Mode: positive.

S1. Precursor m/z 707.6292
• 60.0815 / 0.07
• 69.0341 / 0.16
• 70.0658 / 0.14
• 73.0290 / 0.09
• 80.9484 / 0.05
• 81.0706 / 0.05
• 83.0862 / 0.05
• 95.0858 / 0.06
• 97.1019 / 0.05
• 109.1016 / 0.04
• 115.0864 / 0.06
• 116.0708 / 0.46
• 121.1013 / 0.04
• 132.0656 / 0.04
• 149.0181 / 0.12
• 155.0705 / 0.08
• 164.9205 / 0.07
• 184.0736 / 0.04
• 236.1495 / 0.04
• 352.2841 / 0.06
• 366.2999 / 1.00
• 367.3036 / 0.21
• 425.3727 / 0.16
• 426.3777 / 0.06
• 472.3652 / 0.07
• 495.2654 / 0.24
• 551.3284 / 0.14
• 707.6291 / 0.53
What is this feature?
Formula candidates: C43H83N2O5+, score 0.71. Assuming C43H83N2O5+: peaks explained: 366.2999 C22H40NO3+, 352.2841 C21H38NO3+, 236.1495 C10H22NO5+, 155.0705 C8H11O3+, 132.0656 C5H10NO3+, 116.0708 C5H10NO2+, 115.0864 C5H11N2O+, 97.1019 C7H13+, 95.0858 C7H11+, 83.0862 C6H11+, 81.0706 C6H9+, 73.0290 C3H5O2+, 70.0658 C4H8N+, 69.0341 C4H5O+, 60.0815 C3H10N+. RT 13.8 min.

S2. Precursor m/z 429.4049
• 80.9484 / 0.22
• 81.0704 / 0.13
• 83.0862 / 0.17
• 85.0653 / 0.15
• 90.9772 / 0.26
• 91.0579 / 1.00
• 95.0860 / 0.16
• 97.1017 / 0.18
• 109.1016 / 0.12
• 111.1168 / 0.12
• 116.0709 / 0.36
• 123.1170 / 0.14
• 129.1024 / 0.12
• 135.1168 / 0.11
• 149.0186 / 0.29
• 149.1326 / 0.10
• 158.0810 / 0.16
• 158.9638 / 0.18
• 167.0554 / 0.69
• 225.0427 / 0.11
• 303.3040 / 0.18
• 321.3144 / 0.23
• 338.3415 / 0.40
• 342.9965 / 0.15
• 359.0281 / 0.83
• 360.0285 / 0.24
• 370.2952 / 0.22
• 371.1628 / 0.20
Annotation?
Fragments with one fitting formula: 149.1326 C11H17+, 135.1168 C10H15+, 129.1024 C6H13N2O+, 116.0709 C5H10NO2+, 111.1168 C8H15+, 109.1016 C8H13+, 97.1017 C7H13+, 95.0860 C7H11+, 85.0653 C5H9O+, 83.0862 C6H11+, 81.0704 C6H9+. RT 13.8 min.

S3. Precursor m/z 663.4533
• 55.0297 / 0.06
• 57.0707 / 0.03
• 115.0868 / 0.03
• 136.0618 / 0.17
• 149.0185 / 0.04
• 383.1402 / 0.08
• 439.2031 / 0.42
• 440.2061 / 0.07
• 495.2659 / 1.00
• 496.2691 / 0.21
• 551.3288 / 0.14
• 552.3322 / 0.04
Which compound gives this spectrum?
Likely Tris(2,4-di-tert-butylphenyl)phosphate, CC(C)(C)c1ccc(OP(=O)(Oc2ccc(C(C)(C)C)cc2C(C)(C)C)Oc2ccc(C(C)(C)C)cc2C(C)(C)C)c(C(C)(C)C)c1 (C42H63O4P, [M+H]+). Class: Organic phosphoric acids and derivatives. RT 13.8 min.
Annotated peaks: 551.3288 C34H48O4P+; 495.2659 C30H40O4P+; 439.2031 C26H32O4P+; 383.1402 C22H24O4P+
Ranked candidates for C42H63O4P [M+H]+: Tris(2,4-di-tert-butylphenyl)phosphate, CC(C)(C)c1ccc(OP(=O)(Oc2ccc(C(C)(C)C)cc2C(C)(C)C)Oc2ccc(C(C)(C)C)cc2C(C)(C)C)c(C(C)(C)C)c1: 0.80; none of these: 0.20

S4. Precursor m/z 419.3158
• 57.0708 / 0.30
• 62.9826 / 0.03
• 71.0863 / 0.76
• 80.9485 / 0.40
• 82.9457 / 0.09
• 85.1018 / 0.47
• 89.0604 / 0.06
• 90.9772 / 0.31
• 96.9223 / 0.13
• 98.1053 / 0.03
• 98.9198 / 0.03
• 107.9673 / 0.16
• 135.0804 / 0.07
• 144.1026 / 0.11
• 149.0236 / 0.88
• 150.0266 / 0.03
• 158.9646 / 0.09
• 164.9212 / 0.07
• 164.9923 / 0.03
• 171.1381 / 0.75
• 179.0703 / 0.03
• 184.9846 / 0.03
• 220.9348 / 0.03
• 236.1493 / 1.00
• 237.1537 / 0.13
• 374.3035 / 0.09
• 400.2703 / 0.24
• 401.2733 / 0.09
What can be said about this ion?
Fragments with one fitting formula: 144.1026 C7H14NO2+, 89.0604 C4H9O2+, 85.1018 C6H13+, 71.0863 C5H11+. RT 13.6 min.

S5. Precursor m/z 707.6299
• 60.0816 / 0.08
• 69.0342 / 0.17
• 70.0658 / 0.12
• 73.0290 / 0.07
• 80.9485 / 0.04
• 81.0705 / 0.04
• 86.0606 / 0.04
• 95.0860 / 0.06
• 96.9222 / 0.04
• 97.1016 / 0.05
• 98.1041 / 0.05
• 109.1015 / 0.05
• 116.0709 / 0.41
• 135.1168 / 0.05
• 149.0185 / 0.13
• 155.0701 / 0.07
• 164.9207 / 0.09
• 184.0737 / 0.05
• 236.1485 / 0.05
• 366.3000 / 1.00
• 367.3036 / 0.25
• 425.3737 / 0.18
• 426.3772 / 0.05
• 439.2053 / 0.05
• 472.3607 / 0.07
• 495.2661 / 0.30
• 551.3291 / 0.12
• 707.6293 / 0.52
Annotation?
Fragments with one fitting formula: 116.0709 C5H10NO2+, 109.1015 C8H13+, 97.1016 C7H13+, 95.0860 C7H11+, 73.0290 C3H5O2+, 70.0658 C4H8N+, 69.0342 C4H5O+, 60.0816 C3H10N+. Formula candidates: C43H83N2O5+, score 0.14. RT 13.6 min.

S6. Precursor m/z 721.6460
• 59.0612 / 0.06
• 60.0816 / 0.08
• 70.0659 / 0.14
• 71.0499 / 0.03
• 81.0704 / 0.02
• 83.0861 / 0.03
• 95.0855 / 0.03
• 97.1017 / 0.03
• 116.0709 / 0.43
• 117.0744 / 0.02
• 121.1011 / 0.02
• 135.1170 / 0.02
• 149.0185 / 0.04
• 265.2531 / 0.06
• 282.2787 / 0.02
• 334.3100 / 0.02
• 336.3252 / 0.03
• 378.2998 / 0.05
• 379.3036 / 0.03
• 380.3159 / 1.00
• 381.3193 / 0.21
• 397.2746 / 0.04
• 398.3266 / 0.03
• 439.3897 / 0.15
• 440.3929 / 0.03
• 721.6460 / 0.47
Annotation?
Fragments with one fitting formula: 116.0709 C5H10NO2+, 70.0659 C4H8N+, 60.0816 C3H10N+, 59.0612 C2H7N2+. Formula candidates: C44H85N2O5+, score 0.14. RT 13.6 min.

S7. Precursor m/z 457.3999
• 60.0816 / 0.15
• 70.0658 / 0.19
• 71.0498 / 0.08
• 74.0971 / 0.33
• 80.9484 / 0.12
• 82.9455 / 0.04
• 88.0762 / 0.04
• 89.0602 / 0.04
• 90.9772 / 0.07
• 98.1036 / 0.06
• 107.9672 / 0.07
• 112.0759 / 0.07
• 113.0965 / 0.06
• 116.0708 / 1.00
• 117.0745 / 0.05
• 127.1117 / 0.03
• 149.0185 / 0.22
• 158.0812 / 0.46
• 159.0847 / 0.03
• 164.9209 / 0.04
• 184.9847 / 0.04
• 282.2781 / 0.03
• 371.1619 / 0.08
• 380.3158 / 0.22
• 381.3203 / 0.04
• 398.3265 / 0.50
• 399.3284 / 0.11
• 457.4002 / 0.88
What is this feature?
Mass differences fit C3H9N to 398.3265. Fragments with one fitting formula: 116.0708 C5H10NO2+, 113.0965 C7H13O+, 112.0759 C6H10NO+, 74.0971 C4H12N+, 71.0498 C4H7O+, 70.0658 C4H8N+, 60.0816 C3H10N+. Formula candidates: C26H53N2O4+, score 0.47. RT 13.8 min.

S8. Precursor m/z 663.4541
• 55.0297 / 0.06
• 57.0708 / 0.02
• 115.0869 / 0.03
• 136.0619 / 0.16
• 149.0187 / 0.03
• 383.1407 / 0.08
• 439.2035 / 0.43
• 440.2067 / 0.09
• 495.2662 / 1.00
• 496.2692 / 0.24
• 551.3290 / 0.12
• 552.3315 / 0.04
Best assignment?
Likely Tris(2,4-di-tert-butylphenyl)phosphate, CC(C)(C)c1ccc(OP(=O)(Oc2ccc(C(C)(C)C)cc2C(C)(C)C)Oc2ccc(C(C)(C)C)cc2C(C)(C)C)c(C(C)(C)C)c1 (C42H63O4P, [M+H]+). RT 13.6 min.
Annotated peaks: 551.3290 C34H48O4P+; 495.2662 C30H40O4P+; 439.2035 C26H32O4P+; 383.1407 C22H24O4P+
Ranked candidates for C42H63O4P [M+H]+: Tris(2,4-di-tert-butylphenyl)phosphate, CC(C)(C)c1ccc(OP(=O)(Oc2ccc(C(C)(C)C)cc2C(C)(C)C)Oc2ccc(C(C)(C)C)cc2C(C)(C)C)c(C(C)(C)C)c1: 0.80; none of these: 0.20

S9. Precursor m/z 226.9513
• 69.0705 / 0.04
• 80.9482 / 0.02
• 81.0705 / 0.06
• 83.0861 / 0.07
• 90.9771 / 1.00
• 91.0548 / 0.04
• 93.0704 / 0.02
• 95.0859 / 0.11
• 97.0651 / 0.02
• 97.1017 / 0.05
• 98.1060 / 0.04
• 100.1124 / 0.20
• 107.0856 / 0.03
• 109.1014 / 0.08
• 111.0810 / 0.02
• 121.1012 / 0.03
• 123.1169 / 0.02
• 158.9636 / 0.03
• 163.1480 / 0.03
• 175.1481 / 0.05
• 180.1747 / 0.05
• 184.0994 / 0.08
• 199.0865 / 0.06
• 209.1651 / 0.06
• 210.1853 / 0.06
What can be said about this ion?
Reads as salt cluster ion (C3H3O6Na4+). RT 13.7 min.

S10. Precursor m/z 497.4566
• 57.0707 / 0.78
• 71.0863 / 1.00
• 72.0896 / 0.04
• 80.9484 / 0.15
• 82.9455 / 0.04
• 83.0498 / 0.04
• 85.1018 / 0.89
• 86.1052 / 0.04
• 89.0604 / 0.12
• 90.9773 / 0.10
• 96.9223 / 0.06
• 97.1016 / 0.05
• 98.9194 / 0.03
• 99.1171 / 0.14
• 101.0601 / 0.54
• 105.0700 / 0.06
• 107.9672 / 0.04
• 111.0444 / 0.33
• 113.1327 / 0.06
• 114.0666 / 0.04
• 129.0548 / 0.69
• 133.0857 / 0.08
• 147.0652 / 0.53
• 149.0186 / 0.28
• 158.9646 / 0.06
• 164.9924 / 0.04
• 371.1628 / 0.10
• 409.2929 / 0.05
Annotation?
Formula candidates: C31H61O4+, score 0.89. The first would be C31H60O4 as [M+H]+. Assuming C31H61O4+: fragments: 147.0652 C6H11O4+, 129.0548 C6H9O3+, 113.1327 C8H17+, 111.0444 C6H7O2+, 105.0700 C8H9+, 101.0601 C5H9O2+, 99.1171 C7H15+, 97.1016 C7H13+, 85.1018 C6H13+, 83.0498 C5H7O+, 71.0863 C5H11+, 57.0707 C4H9+. RT 13.7 min.

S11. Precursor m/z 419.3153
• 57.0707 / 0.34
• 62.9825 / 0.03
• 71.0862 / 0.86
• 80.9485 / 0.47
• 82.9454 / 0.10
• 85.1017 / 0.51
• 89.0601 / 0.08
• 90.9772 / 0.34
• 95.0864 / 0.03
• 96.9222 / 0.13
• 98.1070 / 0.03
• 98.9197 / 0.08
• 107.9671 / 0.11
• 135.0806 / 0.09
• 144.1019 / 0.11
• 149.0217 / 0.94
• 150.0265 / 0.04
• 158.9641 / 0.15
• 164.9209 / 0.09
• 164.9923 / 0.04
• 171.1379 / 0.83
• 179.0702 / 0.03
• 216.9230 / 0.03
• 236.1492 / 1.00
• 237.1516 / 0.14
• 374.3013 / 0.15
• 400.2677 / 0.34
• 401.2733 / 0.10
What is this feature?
Fragments with one fitting formula: 135.0806 C9H11O+, 89.0601 C4H9O2+, 85.1017 C6H13+, 71.0862 C5H11+, 57.0707 C4H9+. RT 13.8 min.

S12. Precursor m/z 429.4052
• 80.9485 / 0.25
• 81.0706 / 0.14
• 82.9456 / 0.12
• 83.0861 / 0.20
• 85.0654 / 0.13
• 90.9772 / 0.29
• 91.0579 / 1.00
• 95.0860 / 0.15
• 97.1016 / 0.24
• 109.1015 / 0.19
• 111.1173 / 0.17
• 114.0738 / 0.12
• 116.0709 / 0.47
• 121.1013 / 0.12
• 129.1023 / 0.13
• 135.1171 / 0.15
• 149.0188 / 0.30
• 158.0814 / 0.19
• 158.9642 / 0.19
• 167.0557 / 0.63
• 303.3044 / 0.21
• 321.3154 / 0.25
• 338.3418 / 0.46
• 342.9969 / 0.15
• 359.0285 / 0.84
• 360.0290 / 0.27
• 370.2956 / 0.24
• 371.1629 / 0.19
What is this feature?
Fragments with one fitting formula: 158.0814 C7H12NO3+, 135.1171 C10H15+, 121.1013 C9H13+, 116.0709 C5H10NO2+, 111.1173 C8H15+, 109.1015 C8H13+, 97.1016 C7H13+, 95.0860 C7H11+, 85.0654 C5H9O+, 83.0861 C6H11+, 81.0706 C6H9+. RT 13.6 min.

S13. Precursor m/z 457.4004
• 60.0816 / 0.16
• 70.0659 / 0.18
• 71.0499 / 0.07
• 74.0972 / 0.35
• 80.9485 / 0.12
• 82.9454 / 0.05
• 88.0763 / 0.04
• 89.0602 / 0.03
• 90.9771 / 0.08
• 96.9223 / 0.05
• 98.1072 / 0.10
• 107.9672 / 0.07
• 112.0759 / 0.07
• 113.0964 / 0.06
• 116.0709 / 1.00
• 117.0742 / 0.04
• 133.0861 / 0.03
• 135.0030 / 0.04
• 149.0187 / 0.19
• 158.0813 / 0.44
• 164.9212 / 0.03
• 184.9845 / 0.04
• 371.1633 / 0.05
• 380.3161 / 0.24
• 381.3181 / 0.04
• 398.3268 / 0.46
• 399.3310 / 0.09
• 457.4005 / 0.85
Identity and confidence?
Fragments with one fitting formula: 158.0813 C7H12NO3+, 116.0709 C5H10NO2+, 113.0964 C7H13O+, 112.0759 C6H10NO+, 74.0972 C4H12N+, 71.0499 C4H7O+, 70.0659 C4H8N+, 60.0816 C3H10N+. Formula candidates: C26H53N2O4+, score 0.29. RT 13.6 min.

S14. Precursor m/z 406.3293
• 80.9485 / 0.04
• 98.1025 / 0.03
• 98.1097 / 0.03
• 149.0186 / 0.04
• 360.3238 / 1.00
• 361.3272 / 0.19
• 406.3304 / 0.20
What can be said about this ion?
Ion formula probably C23H45NNaO3+. A better scan would help confirm this. RT 13.6 min.
Annotated peaks: 406.3304 C23H45NNaO3+ precursor; 360.3238 C22H43NNaO+ (loss of CH2O2)

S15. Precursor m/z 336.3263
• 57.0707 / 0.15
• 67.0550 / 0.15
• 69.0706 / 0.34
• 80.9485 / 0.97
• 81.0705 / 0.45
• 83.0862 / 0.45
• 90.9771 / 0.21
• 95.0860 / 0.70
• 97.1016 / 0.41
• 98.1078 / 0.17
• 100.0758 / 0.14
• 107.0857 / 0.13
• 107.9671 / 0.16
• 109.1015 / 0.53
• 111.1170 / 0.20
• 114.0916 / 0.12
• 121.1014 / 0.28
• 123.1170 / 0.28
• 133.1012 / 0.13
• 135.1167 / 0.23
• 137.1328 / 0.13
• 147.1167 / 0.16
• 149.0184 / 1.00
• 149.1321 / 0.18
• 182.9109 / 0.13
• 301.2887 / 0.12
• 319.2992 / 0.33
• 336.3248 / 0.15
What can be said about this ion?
Ion formula probably C22H42NO+. RT 13.6 min.
Annotated peaks: 336.3248 C22H42NO+ precursor; 319.2992 C22H39O+ (loss of NH3); 301.2887 C22H37+ (loss of H2O + NH3); 149.1321 C11H17+; 147.1167 C11H15+; 137.1328 C10H17+; 135.1167 C10H15+; 133.1012 C10H13+; 121.1014 C9H13+; 114.0916 C6H12NO+; 111.1170 C8H15+; 109.1015 C8H13+; 107.0857 C8H11+; 100.0758 C5H10NO+; 97.1016 C7H13+; 95.0860 C7H11+; 83.0862 C6H11+; 81.0705 C6H9+; 69.0706 C5H9+; 67.0550 C5H7+; 57.0707 C4H9+

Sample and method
Source: Mus musculus
Instrument: Q Exactive Plus
Run details: strain: Neuro-2a; treatment: acetamiprid; material: cells
Dataset: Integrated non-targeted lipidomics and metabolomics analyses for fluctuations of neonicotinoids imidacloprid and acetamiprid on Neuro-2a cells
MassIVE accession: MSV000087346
